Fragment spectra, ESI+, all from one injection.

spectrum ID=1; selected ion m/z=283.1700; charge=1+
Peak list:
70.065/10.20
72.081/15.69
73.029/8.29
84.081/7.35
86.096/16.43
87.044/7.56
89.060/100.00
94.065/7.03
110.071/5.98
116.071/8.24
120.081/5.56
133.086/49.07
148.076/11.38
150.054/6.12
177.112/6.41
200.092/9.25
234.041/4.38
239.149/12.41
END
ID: Small ions: 133.086 C6H13O3+, 120.081 C8H10N+, 110.071 C5H8N3+, 94.065 C6H8N+, 89.060 C4H9O2+, 87.044 C4H7O2+, 86.096 C5H12N+, 84.081 C5H10N+, 73.029 C3H5O2+, 72.081 C4H10N+, 70.065 C4H8N+. Commonly read as 133.086 (polyethylene glycol unit), 89.060 (polyethylene glycol unit), 86.096 (leucine or isoleucine immonium), though other structures fit. No formula scored well. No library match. Observed at 1.7 min.

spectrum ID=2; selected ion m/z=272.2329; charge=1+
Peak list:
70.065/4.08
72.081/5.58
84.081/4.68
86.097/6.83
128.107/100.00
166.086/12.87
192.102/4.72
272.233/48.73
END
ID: Ion formula C14H30N3O2+; adduct and structure open. A better scan would help confirm this. (p = 0.91). Observed at 1.5 min.
Fragment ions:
70.065 C4H8N+
72.081 C4H10N+
84.081 C5H10N+ (C9H20N2O2 lost)
86.097 C5H12N+ (C9H18N2O2 lost)
128.107 C7H14NO+ (C7H16N2O lost)
272.233 precursor

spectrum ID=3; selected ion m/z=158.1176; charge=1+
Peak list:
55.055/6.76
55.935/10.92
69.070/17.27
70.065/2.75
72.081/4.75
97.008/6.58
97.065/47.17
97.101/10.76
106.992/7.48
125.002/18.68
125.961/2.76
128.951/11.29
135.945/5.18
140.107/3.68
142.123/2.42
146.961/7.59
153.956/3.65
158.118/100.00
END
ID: Ion C8H16NO2+, likely [M+H]+ of C8H15NO2; structure open. (p = 0.81). Observed at 1.6 min.
Fragment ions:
55.055 C4H7+ (C4H9NO2 lost)
69.070 C5H9+ (C3H7NO2 lost)
70.065 C4H8N+ (C4H8O2 lost)
72.081 C4H10N+ (C4H6O2 lost)
97.065 C6H9O+ (C2H7NO lost)
97.101 C7H13+ (CH3NO2 lost)
140.107 C8H14NO+ (H2O lost)
158.118 precursor

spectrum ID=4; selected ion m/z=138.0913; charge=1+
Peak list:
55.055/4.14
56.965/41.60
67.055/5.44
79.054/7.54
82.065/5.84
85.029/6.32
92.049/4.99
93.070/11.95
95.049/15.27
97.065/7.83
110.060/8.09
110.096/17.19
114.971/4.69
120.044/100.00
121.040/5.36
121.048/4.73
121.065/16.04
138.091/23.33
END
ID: Ion formula C8H12NO+; adduct and structure open. Much of the strong signal is not assigned to this ion. Observed at 1.7 min.

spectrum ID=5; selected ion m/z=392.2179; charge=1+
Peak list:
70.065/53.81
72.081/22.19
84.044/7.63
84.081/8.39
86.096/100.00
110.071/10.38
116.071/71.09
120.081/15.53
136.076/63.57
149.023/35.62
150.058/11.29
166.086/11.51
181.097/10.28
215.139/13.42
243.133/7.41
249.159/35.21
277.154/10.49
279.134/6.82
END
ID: Tentatively Ile-Tyr-Pro, CCC(C)C(N)C(=O)NC(Cc1ccc(O)cc1)C(=O)N1CCCC1C(=O)O or a related isomer (C20H29N3O5, [M+H]+). (p = 0.52). Observed at 1.7 min.
Fragment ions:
70.065 C4H8N+
72.081 C4H10N+
84.044 C4H6NO+
84.081 C5H10N+
86.096 C5H12N+
110.071 C5H8N3+
116.071 C5H10NO2+
120.081 C8H10N+
136.076 C8H10NO+
149.023 C8H5O3+
166.086 C9H12NO2+
181.097 C9H13N2O2+
215.139 C10H19N2O3+ (C10H11NO2 lost)
243.133 C11H19N2O4+ (C9H11NO lost)
249.159 C14H21N2O2+ (C6H9NO3 lost)
277.154 C15H21N2O3+ (C5H9NO2 lost)
279.134 C14H19N2O4+ (C6H11NO lost)
Ranked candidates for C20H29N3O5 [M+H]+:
Ile-Tyr-Pro, CCC(C)C(N)C(=O)NC(Cc1ccc(O)cc1)C(=O)N1CCCC1C(=O)O (11%)
Leu-Tyr-Pro, CC(C)CC(N)C(=O)NC(Cc1ccc(O)cc1)C(=O)N1CCCC1C(=O)O (9%)
none of these (80%)

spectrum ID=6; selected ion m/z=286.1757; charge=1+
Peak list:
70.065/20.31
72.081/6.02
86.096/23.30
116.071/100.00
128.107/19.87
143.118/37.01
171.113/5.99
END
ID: Tentatively Ala-Val-Pro, CC(N)C(=O)NC(C(=O)N1CCCC1C(=O)O)C(C)C or a related isomer (C13H23N3O4, [M+H]+). (p = 0.52). Observed at 1.5 min.
Fragment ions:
70.065 C4H8N+
72.081 C4H10N+
86.096 C5H12N+
116.071 C5H10NO2+ (C8H14N2O2 lost)
128.107 C7H14NO+ (C6H10N2O3 lost)
143.118 C7H15N2O+ (C6H9NO3 lost)
171.113 C8H15N2O2+ (C5H9NO2 lost)
Ranked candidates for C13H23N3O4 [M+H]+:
Ala-Val-Pro, CC(N)C(=O)NC(C(=O)N1CCCC1C(=O)O)C(C)C (50%)
Val-Ala-Pro, CC(NC(=O)C(N)C(C)C)C(=O)N1CCCC1C(=O)O (4%)
CC(C)CC(N)C(=O)NCC(=O)N1CCCC1C(=O)O (4%)
none of these (42%)

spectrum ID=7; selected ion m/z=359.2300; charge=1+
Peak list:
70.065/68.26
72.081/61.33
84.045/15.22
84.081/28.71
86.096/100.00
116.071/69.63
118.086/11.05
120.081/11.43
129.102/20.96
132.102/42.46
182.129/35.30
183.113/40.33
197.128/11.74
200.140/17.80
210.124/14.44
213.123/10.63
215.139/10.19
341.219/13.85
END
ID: Tentatively Gln-Val-Leu, CC(C)CC(NC(=O)C(NC(=O)C(N)CCC(N)=O)C(C)C)C(=O)O or a related isomer (C16H30N4O5, [M+H]+). (p = 0.51). Observed at 1.6 min.
Fragment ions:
70.065 C4H8N+
72.081 C4H10N+
84.045 C4H6NO+
84.081 C5H10N+
86.096 C5H12N+
116.071 C5H10NO2+
118.086 C5H12NO2+
120.081 C8H10N+
129.102 C6H13N2O+
132.102 C6H14NO2+
182.129 C9H16N3O+ (C7H15NO4 lost)
183.113 C9H15N2O2+ (C7H16N2O3 lost)
197.128 C10H17N2O2+ (C6H14N2O3 lost)
200.140 C9H18N3O2+ (C7H13NO3 lost)
210.124 C10H16N3O2+ (C6H15NO3 lost)
213.123 C10H17N2O3+ (C6H14N2O2 lost)
215.139 C10H19N2O3+ (C6H12N2O2 lost)
341.219 C16H29N4O4+ (H2O lost)
Ranked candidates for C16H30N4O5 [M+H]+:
Gln-Val-Leu, CC(C)CC(NC(=O)C(NC(=O)C(N)CCC(N)=O)C(C)C)C(=O)O (33%)
Gln-Val-Ile, CCC(C)C(NC(=O)C(NC(=O)C(N)CCC(N)=O)C(C)C)C(=O)O (12%)
none of these (55%)

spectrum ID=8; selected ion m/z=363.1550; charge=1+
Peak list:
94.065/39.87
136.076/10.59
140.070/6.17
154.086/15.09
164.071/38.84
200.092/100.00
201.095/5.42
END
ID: Tentative composition C18H23N2O6+. This ion alone may not settle the call. (p = 0.69). Observed at 1.5 min.
Fragment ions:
94.065 C6H8N+
136.076 C8H10NO+
140.070 C7H10NO2+
154.086 C8H12NO2+
164.071 C9H10NO2+ (C9H13NO4 lost)
200.092 C9H14NO4+ (C9H9NO2 lost)

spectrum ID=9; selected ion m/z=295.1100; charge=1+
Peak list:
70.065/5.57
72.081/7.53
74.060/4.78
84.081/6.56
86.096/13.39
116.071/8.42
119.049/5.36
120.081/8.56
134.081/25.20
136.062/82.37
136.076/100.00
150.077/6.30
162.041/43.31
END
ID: Small ions: 162.041 C6H4N5O+, 136.076 C8H10NO+, 134.081 C5H12NO3+, 120.081 C8H10N+, 116.071 C5H10NO2+, 86.096 C5H12N+, 84.081 C5H10N+, 72.081 C4H10N+, 70.065 C4H8N+. Commonly read as 136.076 (tyrosine immonium), though other structures fit. No formula scored well. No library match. Observed at 1.5 min.

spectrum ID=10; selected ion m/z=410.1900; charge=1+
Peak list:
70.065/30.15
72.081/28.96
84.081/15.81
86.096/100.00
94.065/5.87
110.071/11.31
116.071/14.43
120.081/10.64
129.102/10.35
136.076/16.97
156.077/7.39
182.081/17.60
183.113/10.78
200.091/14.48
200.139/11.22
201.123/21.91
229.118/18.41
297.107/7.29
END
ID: Tentatively Ile-Asp-Tyr, CCC(C)C(N)C(=O)NC(CC(=O)O)C(=O)NC(Cc1ccc(O)cc1)C(=O)O or a related isomer (C19H27N3O7, [M+H]+). (p = 0.52). Observed at 1.6 min.
Fragment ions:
70.065 C4H8N+
72.081 C4H10N+
84.081 C5H10N+
86.096 C5H12N+
94.065 C6H8N+
110.071 C5H8N3+
116.071 C5H10NO2+
120.081 C8H10N+
129.102 C6H13N2O+
136.076 C8H10NO+
156.077 C6H10N3O2+
182.081 C9H12NO3+
183.113 C9H15N2O2+
200.091 C9H14NO4+
200.139 C9H18N3O2+
201.123 C9H17N2O3+
229.118 C10H17N2O4+ (C9H11NO3 lost)
Ranked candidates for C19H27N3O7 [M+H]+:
Ile-Asp-Tyr, CCC(C)C(N)C(=O)NC(CC(=O)O)C(=O)NC(Cc1ccc(O)cc1)C(=O)O (37%)
Leu-Asp-Tyr, CC(C)CC(N)C(=O)NC(CC(=O)O)C(=O)NC(Cc1ccc(O)cc1)C(=O)O (8%)
none of these (55%)

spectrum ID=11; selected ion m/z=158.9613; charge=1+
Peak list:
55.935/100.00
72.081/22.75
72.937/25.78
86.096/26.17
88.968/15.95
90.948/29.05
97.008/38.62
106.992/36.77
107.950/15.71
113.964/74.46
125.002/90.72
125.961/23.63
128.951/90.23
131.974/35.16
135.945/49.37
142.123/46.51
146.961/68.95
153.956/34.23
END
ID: Likely inorganic or metal-containing ion. (p = 0.80). Observed at 1.4 min.

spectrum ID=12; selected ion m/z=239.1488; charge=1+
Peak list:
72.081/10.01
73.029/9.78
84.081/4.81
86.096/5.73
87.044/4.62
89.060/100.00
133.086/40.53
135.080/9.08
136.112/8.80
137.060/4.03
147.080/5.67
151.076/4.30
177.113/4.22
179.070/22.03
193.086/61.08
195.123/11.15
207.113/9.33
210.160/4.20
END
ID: Tentatively pentaethylene glycol, OCCOCCOCCOCCOCCO or a related isomer (C10H22O6, [M+H]+). (p = 0.58). Observed at 1.7 min.
Fragment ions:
73.029 C3H5O2+ (C7H18O4 lost)
87.044 C4H7O2+ (C6H16O4 lost)
89.060 C4H9O2+ (C6H14O4 lost)
133.086 C6H13O3+ (C4H10O3 lost)
135.080 C9H11O+ (CH12O5 lost)
137.060 C8H9O2+ (C2H14O4 lost)
151.076 C9H11O2+ (CH12O4 lost)
177.113 C8H17O4+ (C2H6O2 lost)
195.123 C8H19O5+ (C2H4O lost)
Ranked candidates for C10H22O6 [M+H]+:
pentaethylene glycol, OCCOCCOCCOCCOCCO (45%)
4-[2-[2-(2-hydroxyethoxy)ethoxy]ethoxy]butane-1,3-diol, OCCOCCOCCOCC(O)CCO (4%)
2-[2-[1-[2-(2-hydroxyethoxy)ethoxy]ethoxy]ethoxy]ethanol, CC(OCCOCCO)OCCOCCO (3%)
none of these (48%)

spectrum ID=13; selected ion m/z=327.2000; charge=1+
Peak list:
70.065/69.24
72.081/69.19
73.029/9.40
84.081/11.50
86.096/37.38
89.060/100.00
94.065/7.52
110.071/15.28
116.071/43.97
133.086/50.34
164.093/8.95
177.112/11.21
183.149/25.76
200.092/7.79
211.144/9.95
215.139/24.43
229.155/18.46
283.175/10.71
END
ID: Small ions: 133.086 C6H13O3+, 116.071 C5H10NO2+, 110.071 C5H8N3+, 94.065 C6H8N+, 89.060 C4H9O2+, 86.096 C5H12N+, 84.081 C5H10N+, 73.029 C3H5O2+, 72.081 C4H10N+, 70.065 C4H8N+. Commonly read as 133.086 (polyethylene glycol unit), 110.071 (histidine immonium), 89.060 (polyethylene glycol unit), though other structures fit. No formula scored well. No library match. Observed at 1.7 min.

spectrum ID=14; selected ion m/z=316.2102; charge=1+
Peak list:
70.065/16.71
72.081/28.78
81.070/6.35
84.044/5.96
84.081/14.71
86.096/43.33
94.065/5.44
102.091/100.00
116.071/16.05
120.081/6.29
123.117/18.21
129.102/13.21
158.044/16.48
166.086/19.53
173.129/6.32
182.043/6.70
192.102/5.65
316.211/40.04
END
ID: Ion C16H30NO5+, likely [M+H]+ of C16H29NO5; structure open. A better scan would help confirm this. (p = 0.71). Observed at 1.6 min.
Fragment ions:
70.065 C4H8N+
72.081 C4H10N+
81.070 C6H9+
84.044 C4H6NO+
84.081 C5H10N+
86.096 C5H12N+
94.065 C6H8N+
102.091 C5H12NO+
116.071 C5H10NO2+
120.081 C8H10N+ (C8H20O5 lost)
123.117 C9H15+ (C7H15NO5 lost)
166.086 C9H12NO2+ (C7H18O3 lost)
316.211 precursor
Ranked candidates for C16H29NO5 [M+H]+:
COC(=O)CCC(=O)OCCN1C(C)(C)CC(O)CC1(C)C (23%)
C=C(CC(=O)OC)OOCCN1C(C)(C)CC(O)CC1(C)C (5%)
COC(=O)CCC(=O)OCCN1C(C)(C)CCC(O)C1(C)C (3%)
none of these (69%)

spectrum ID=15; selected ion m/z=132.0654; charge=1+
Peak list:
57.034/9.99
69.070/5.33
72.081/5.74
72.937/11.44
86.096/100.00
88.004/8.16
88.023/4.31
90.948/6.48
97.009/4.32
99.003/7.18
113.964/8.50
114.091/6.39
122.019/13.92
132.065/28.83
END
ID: Tentative composition C5H10NO3+. May be an in-source fragment. Much of the strong signal is not assigned to this ion. Observed at 1.7 min.

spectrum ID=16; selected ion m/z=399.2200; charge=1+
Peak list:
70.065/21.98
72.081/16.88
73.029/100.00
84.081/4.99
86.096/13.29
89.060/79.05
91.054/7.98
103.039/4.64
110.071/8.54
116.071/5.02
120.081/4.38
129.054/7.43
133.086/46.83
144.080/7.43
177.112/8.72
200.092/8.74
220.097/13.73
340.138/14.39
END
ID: Small ions: 144.080 C10H10N+, 133.086 C6H13O3+, 116.071 C5H10NO2+, 91.054 C7H7+, 89.060 C4H9O2+, 86.096 C5H12N+, 73.029 C3H5O2+, 72.081 C4H10N+, 70.065 C4H8N+. Commonly read as 133.086 (polyethylene glycol unit), 89.060 (polyethylene glycol unit), 70.065 (proline immonium), though other structures fit. No formula scored well. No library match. Observed at 1.4 min.

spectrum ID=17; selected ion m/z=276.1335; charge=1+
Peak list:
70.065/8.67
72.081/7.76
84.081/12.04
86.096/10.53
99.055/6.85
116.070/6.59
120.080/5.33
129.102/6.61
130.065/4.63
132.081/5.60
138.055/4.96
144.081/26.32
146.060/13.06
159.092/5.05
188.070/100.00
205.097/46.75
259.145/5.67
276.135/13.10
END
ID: Tentatively Alanyl-tryptophan, CC(N)C(=O)NC(Cc1c[nH]c2ccccc12)C(=O)O or a related isomer (C14H17N3O3, [M+H]+). Likely class: Carboxylic acids and derivatives. (p = 0.66). Observed at 1.5 min.
Fragment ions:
70.065 C4H8N+
72.081 C4H10N+
84.081 C5H10N+ (C9H8N2O3 lost)
86.096 C5H12N+ (C9H6N2O3 lost)
99.055 C4H7N2O+ (C10H11NO2 lost)
116.070 C5H10NO2+ (C9H8N2O lost)
120.080 C8H10N+ (C6H8N2O3 lost)
129.102 C6H13N2O+ (C8H5NO2 lost)
130.065 C9H8N+ (C5H10N2O3 lost)
132.081 C9H10N+ (C5H8N2O3 lost)
138.055 C7H8NO2+ (C7H10N2O lost)
144.081 C10H10N+ (C4H8N2O3 lost)
146.060 C9H8NO+ (C5H10N2O2 lost)
159.092 C10H11N2+ (C4H7NO3 lost)
188.070 C11H10NO2+ (C3H8N2O lost)
205.097 C11H13N2O2+ (C3H5NO lost)
276.135 precursor
Ranked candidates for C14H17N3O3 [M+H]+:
Alanyl-tryptophan, CC(N)C(=O)NC(Cc1c[nH]c2ccccc12)C(=O)O (66%)
none of these (34%)

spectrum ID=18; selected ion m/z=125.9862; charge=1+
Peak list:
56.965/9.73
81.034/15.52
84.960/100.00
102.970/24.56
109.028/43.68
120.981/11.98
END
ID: Reads as calcium adduct ion (CaC3H4NO2+). (p = 0.65). Observed at 1.6 min.

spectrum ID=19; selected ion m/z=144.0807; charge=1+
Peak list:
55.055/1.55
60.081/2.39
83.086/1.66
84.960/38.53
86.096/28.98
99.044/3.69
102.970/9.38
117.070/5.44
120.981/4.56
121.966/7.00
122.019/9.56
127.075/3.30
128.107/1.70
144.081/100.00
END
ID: Tentative composition C10H10N+. This spectrum alone may not be enough to confirm it. Observed at 1.4 min.

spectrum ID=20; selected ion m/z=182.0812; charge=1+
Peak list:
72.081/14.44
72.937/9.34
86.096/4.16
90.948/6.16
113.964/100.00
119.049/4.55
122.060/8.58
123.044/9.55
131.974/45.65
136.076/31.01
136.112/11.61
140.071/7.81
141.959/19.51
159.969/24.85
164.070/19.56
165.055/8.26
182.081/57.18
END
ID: Ion formula C9H12NO3+; adduct and structure open. Much of the strong signal is not assigned to this ion. Observed at 1.6 min.

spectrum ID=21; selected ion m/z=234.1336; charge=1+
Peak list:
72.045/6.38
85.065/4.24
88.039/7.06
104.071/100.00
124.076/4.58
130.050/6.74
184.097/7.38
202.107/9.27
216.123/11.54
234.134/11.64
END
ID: Tentatively Methyl pantothenate, COC(=O)CCNC(=O)C(O)C(C)(C)CO (C10H19NO5, [M+H]+). Likely class: Carboxylic acids and derivatives. (p = 0.65). Observed at 1.5 min.
Fragment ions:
72.045 C3H6NO+ (C7H14O4 lost)
85.065 C5H9O+ (C5H11NO4 lost)
88.039 C3H6NO2+ (C7H14O3 lost)
104.071 C4H10NO2+ (C6H10O3 lost)
124.076 C7H10NO+ (C3H10O4 lost)
130.050 C5H8NO3+ (C5H12O2 lost)
184.097 C9H14NO3+ (CH6O2 lost)
202.107 C9H16NO4+ (CH4O lost)
216.123 C10H18NO4+ (H2O lost)
234.134 precursor
Ranked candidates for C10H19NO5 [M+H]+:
Methyl pantothenate, COC(=O)CCNC(=O)C(O)C(C)(C)CO (65%)
none of these (35%)

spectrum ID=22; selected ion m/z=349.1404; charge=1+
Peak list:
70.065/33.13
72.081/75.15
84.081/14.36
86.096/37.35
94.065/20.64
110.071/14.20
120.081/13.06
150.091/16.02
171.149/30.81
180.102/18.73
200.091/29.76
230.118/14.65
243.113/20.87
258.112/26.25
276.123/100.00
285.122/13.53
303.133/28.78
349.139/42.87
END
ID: Candidate ion formulas, none certain: C17H21N2O6+ (93% of fragment height). If right, neutral C17H20N2O6, [M+H]+. If C17H21N2O6+: assigned ions: 303.133 C16H19N2O4+, 285.122 C16H17N2O3+, 276.123 C15H18NO4+, 258.112 C15H16NO3+, 243.113 C14H15N2O2+, 230.118 C14H16NO2+, 200.091 C9H14NO4+, 180.102 C10H14NO2+, 150.091 C9H12NO+, 120.081 C8H10N+, 94.065 C6H8N+, 86.096 C5H12N+, 84.081 C5H10N+, 72.081 C4H10N+, 70.065 C4H8N+. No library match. Observed at 1.5 min.

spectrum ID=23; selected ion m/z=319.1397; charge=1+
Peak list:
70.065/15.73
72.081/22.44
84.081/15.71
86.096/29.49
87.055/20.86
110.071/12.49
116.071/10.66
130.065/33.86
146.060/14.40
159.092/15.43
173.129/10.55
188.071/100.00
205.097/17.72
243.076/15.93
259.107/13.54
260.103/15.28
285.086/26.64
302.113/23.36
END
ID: [M+H]+ of C15H18N4O4; probably Asn-Trp, NC(=O)CC(N)C(=O)NC(Cc1c[nH]c2ccccc12)C(=O)O or a near isomer. (p = 0.73). Observed at 1.5 min.
Fragment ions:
70.065 C4H8N+
72.081 C4H10N+
84.081 C5H10N+
86.096 C5H12N+
87.055 C3H7N2O+
110.071 C5H8N3+
116.071 C5H10NO2+
130.065 C9H8N+ (C6H11N3O4 lost)
146.060 C9H8NO+ (C6H11N3O3 lost)
159.092 C10H11N2+ (C5H8N2O4 lost)
188.071 C11H10NO2+ (C4H9N3O2 lost)
205.097 C11H13N2O2+ (C4H6N2O2 lost)
243.076 C13H11N2O3+ (C2H8N2O lost)
259.107 C14H15N2O3+ (CH4N2O lost)
260.103 C13H14N3O3+ (C2H5NO lost)
302.113 C15H16N3O4+ (NH3 lost)
Ranked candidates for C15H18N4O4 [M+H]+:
Asn-Trp, NC(=O)CC(N)C(=O)NC(Cc1c[nH]c2ccccc12)C(=O)O (73%)
none of these (27%)

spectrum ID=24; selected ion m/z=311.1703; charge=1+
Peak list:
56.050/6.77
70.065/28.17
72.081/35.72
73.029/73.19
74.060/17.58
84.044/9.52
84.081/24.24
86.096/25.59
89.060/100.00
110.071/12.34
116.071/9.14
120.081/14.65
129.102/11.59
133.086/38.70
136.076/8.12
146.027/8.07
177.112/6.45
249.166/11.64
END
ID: Candidate ion formulas, none certain: C14H23N4O4+ (93% of fragment height). If right, neutral C14H22N4O4, [M+H]+. If C14H23N4O4+: fragment formulas: 136.076 C8H10NO+, 129.102 C6H13N2O+, 120.081 C8H10N+, 116.071 C5H10NO2+, 110.071 C5H8N3+, 86.096 C5H12N+, 84.081 C5H10N+, 84.044 C4H6NO+, 74.060 C3H8NO+, 73.029 C3H5O2+, 72.081 C4H10N+, 70.065 C4H8N+, 56.050 C3H6N+. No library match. Observed at 1.5 min.

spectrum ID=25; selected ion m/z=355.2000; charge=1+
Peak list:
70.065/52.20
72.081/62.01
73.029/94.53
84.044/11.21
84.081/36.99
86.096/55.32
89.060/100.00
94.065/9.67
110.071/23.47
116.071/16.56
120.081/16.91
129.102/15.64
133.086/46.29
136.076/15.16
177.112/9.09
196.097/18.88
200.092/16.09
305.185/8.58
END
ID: Small ions: 136.076 C8H10NO+, 133.086 C6H13O3+, 129.102 C6H13N2O+, 120.081 C8H10N+, 116.071 C5H10NO2+, 110.071 C5H8N3+, 94.065 C6H8N+, 89.060 C4H9O2+, 86.096 C5H12N+, 84.081 C5H10N+, 84.044 C4H6NO+, 73.029 C3H5O2+, 72.081 C4H10N+, 70.065 C4H8N+. Commonly read as 136.076 (tyrosine immonium), 133.086 (polyethylene glycol unit), 120.081 (phenylalanine immonium), though other structures fit. No formula scored well. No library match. Observed at 1.6 min.

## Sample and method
Source given for the study: environmental samples
MS platform: Q Exactive
Preparation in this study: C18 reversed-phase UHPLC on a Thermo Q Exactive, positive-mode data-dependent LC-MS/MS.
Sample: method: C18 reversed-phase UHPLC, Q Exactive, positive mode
Data set: EMP 500 Metabolomics
